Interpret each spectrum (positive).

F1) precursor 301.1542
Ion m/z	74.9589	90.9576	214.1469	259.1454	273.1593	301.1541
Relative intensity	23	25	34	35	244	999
label	-	-	C14H18N2+•	-	C16H21N2O2+ loss of CO	precursor
Ion C17H21N2O3+, likely [M+H]+ of C17H20N2O3; structure open. (p = 0.80). It comes off at 8.9 min.

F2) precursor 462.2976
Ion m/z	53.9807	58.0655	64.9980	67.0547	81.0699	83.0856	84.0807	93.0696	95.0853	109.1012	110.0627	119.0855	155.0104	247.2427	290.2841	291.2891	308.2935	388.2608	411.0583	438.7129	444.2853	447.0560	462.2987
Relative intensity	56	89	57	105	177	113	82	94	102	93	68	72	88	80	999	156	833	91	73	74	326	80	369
label	-	C3H8N+	-	C5H7+	C6H9+	C6H11+	C5H10N+	C7H9+	C7H11+	C8H13+	-	C9H11+	C3H8O5P+	C18H31+	C20H36N+ loss of C3H9O6P	-	C20H38NO+ loss of C3H7O5P	C20H39NO4P+ loss of C3H6O2	-	-	-	-	precursor
Likely the lipid LPE O-18:3 (C23H44NO6P, [M+H]+). (p = 0.81). It comes off at 6.2 min.

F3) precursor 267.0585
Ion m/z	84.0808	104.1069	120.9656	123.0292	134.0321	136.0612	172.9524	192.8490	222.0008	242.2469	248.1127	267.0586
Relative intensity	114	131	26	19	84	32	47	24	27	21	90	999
The ion at 134.0321 would be the monomer if this is a proton-bound dimer. Mass differences fit C2H7N to 222.0008. Small ions: 84.0808 C5H10N+. Formula: undetermined. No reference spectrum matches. It comes off at 0.3 min.

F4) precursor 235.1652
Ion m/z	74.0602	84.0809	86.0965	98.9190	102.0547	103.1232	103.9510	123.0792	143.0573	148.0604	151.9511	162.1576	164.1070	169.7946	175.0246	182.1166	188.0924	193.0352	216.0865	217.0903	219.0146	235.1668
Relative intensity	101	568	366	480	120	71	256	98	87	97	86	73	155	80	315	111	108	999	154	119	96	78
Composition C10H23N2O4+; not identified further. This scan alone may not settle the call. Much of the strong signal is not assigned to this ion. It comes off at 0.2 min.

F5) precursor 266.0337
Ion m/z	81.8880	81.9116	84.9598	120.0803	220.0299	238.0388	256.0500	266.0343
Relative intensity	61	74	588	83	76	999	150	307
Probably not a sample metabolite as such: calcium adduct ion, CaC10H12NO5+. (p = 0.53). It comes off at 2.6 min.

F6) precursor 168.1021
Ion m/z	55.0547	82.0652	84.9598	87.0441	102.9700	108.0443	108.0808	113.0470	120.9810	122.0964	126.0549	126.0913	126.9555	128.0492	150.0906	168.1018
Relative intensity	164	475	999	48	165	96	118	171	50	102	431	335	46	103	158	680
label	C4H7+ loss of C5H7NO2	C5H8N+ loss of C4H6O2	-	C4H7O2+ loss of C5H7N	-	C6H6NO+ loss of C3H8O	C7H10N+ loss of C2H4O2	-	-	C8H12N+ loss of CH2O2	C6H8NO2+ loss of C3H6	C7H12NO+ loss of C2H2O	-	-	C9H12NO+ loss of H2O	precursor
Composition C9H14NO2+; not identified further. (p = 0.99). It comes off at 2.7 min.

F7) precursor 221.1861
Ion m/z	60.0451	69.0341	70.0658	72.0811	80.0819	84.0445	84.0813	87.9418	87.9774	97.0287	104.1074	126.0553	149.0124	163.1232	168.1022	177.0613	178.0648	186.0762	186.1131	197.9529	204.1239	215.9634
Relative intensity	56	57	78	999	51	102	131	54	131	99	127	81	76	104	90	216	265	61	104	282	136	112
Small ions: 104.1074 C5H14NO+, 72.0811 C4H10N+. Formula: undetermined. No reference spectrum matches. It comes off at 0.3 min.

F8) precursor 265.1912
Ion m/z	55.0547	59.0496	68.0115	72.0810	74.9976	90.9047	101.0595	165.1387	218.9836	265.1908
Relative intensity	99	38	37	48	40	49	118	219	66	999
label	C4H7+	C3H7O+	-	C4H10N+ loss of C11H15NO2	-	-	C5H9O2+ loss of C10H16N2	C10H17N2+ loss of C5H8O2	-	precursor
Tentative composition C15H25N2O2+. (p = 0.63). It comes off at 3.0 min.

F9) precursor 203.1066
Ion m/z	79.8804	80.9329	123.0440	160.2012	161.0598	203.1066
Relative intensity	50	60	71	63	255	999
label	-	-	C7H7O2+ loss of C6H8	-	C10H9O2+ loss of C3H6	precursor
Ion C13H15O2+, likely [M+H]+ of C13H14O2; structure open. (p = 0.75). It comes off at 3.7 min.

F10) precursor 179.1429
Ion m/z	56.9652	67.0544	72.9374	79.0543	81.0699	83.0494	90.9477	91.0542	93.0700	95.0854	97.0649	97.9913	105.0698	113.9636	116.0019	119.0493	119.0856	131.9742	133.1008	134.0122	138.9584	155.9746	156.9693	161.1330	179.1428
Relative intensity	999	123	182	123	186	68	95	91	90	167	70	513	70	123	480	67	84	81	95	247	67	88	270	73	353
Ion C12H19O+, likely [M+H]+ of C12H18O; structure open. Much of the strong signal is not assigned to this ion. It comes off at 6.5 min.

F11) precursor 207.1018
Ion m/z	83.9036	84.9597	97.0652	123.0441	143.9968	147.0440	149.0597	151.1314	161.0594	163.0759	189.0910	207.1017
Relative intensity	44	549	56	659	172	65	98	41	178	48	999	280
label	-	-	C6H9O+ loss of C6H6O2	C7H7O2+ loss of C5H8O	-	C9H7O2+ loss of C3H8O	C9H9O2+ loss of C3H6O	-	C10H9O2+ loss of C2H6O	C10H11O2+ loss of C2H4O	C12H13O2+ loss of H2O	precursor
Ion C12H15O3+, likely [M+H]+ of C12H14O3; structure open. (p = 0.81). It comes off at 3.3 min.
Structure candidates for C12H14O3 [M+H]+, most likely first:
- CC12CCC(Cc3cc(O)c(O)cc31)O2: 7%
- spiro[3,4-dihydrochromene-2,2'-oxolane]-6-ol, Oc1ccc2c(c1)CCC1(CCCO1)O2: 5%
- Bruguierol C, CC12CCC(Cc3cc(O)cc(O)c31)O2: 4%
- not listed: 84%

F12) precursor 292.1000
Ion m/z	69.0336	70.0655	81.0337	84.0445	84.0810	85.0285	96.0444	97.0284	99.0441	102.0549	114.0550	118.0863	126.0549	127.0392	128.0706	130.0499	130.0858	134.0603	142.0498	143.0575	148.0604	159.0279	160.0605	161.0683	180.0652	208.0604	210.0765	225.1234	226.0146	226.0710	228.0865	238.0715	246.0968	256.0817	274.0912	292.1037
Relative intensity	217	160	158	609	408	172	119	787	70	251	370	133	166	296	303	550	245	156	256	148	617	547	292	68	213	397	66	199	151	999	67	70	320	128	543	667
Small ions: 148.0604 C5H10NO4+, 142.0498 C6H8NO3+, 130.0499 C5H8NO3+, 128.0706 C6H10NO2+, 127.0392 C6H7O3+, 126.0549 C6H8NO2+, 118.0863 C5H12NO2+, 114.0550 C5H8NO2+, 102.0549 C4H8NO2+, 99.0441 C5H7O2+, 97.0284 C5H5O2+, 96.0444 C5H6NO+, 85.0285 C4H5O2+, 84.0810 C5H10N+, 84.0445 C4H6NO+, 81.0337 C5H5O+, 70.0655 C4H8N+, 69.0336 C4H5O+. Formula: undetermined. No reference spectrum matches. It comes off at 0.3 min.

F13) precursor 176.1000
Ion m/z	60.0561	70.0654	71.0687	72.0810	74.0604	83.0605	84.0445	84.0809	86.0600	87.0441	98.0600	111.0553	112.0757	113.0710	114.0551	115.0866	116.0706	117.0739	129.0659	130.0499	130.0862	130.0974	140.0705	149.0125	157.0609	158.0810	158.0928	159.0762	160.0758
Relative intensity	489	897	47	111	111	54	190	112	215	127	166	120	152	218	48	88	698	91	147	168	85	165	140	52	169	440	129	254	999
Formula: undetermined. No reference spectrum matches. It comes off at 0.5 min.

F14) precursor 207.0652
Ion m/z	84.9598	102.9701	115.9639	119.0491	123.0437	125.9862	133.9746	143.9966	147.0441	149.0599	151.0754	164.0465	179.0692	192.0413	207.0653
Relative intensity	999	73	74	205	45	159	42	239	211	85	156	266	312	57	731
Tentative composition C11H11O4+. It comes off at 4.8 min.

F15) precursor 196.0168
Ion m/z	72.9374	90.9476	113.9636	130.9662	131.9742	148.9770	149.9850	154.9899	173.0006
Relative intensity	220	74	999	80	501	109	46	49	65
Reads as inorganic or metal-containing ion. (p = 0.80). It comes off at 9.1 min.

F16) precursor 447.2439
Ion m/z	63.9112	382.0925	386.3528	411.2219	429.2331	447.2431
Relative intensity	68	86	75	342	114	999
Mass differences fit H2O to 429.2331, 2 H2O to 411.2219. Candidate ion formulas, none certain: C18H39O12+ 0.58. The first would be C18H38O12 as [M+H]+. If C18H39O12+: assigned ions: 429.2331 C18H37O11+, 411.2219 C18H35O10+. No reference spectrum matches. It comes off at 5.0 min.

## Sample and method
Organism or sample type: Rattus norvegicus
Mass spectrometer: Q Exactive
Preparation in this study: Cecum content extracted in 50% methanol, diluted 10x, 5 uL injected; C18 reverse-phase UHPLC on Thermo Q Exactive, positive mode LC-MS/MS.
Setting: site NY
Method: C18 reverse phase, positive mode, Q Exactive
Extract: 50% MeOH
Material: cecum
Study: CMI - SEED - Cecum Metabolomics
Accession: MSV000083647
